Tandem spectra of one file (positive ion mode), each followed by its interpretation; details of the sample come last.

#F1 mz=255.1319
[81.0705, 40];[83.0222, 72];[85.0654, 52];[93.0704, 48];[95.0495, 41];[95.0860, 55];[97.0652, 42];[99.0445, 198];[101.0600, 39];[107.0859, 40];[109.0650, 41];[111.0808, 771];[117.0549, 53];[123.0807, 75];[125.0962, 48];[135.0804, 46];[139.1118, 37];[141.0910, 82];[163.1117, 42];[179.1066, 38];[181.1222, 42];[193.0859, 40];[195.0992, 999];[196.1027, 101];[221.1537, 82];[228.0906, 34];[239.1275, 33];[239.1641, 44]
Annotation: Small ions: 141.0910 C8H13O2+, 117.0549 C5H9O3+, 111.0808 C7H11O+, 99.0445 C5H7O2+, 95.0860 C7H11+, 85.0654 C5H9O+. Eluted at 2.6 min.

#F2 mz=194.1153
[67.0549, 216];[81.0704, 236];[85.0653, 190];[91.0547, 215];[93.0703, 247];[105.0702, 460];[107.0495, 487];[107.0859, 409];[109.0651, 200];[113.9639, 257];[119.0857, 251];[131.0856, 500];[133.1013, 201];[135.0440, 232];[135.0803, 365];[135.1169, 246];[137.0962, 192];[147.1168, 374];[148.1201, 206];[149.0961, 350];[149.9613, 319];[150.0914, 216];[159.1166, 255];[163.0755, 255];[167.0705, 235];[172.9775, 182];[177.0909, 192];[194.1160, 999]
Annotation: Small ions: 150.0914 C9H12NO+, 85.0653 C5H9O+, 81.0704 C6H9+. Eluted at 2.6 min.

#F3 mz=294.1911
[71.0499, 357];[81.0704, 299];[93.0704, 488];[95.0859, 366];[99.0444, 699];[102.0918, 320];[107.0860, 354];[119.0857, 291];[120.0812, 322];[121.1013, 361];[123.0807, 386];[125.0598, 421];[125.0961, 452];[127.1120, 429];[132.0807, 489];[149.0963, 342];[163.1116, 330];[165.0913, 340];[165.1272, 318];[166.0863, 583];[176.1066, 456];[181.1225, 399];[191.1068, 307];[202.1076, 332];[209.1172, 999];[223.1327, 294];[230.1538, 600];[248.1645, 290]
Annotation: Best ion formula, uncertain: C13H28NO6+. A better scan would help confirm this. Estimated probability 0.81. Eluted at 2.6 min.
Annotated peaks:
- 71.0499 C4H7O+
- 81.0704 C6H9+
- 93.0704 C7H9+
- 95.0859 C7H11+
- 99.0444 C5H7O2+
- 107.0860 C8H11+
- 119.0857 C9H11+
- 121.1013 C9H13+
- 123.0807 C8H11O+
- 125.0598 C7H9O2+
- 125.0961 C8H13O+
- 127.1120 C8H15O+
- 149.0963 C10H13O+
- 163.1116 C11H15O+
- 165.0913 C10H13O2+
- 165.1272 C11H17O+
- 176.1066 C11H14NO+
- 181.1225 C11H17O2+
- 191.1068 C12H15O2+
- 209.1172 C12H17O3+ loss of CH11NO3
- 223.1327 C13H19O3+ loss of H9NO3

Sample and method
Sample origin: Homo sapiens
MS platform: Q Exactive
Study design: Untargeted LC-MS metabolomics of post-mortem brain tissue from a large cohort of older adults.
Sample: material: brain tissue
Dataset: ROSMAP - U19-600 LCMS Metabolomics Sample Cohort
